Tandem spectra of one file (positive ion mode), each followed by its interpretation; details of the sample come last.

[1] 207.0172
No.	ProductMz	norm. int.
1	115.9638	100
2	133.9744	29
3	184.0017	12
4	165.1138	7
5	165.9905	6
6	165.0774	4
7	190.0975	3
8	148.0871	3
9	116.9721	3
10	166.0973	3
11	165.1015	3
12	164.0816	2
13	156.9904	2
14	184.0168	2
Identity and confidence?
Reads as inorganic or metal-containing ion. This scan alone may not settle the call. Confidence 0.78. Elutes at 11.7 min.

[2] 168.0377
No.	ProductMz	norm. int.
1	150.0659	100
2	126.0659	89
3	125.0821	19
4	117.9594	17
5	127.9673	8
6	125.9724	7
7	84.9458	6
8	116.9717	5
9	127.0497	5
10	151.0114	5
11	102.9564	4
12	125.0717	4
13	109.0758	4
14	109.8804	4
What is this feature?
No confident match or formula. Elutes at 11.7 min.

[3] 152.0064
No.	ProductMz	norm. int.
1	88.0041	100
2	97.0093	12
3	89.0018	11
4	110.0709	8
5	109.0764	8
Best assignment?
Not annotated. Elutes at 11.7 min.

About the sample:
Sample origin: Rattus norvegicus
Acquired on: Q Exactive
Sample metadata: extract: 50% MeOH; method: C18 reverse phase, positive mode, Q Exactive; setting: site NY; material: cecum
Data set: CMI - SEED - Cecum Metabolomics
MassIVE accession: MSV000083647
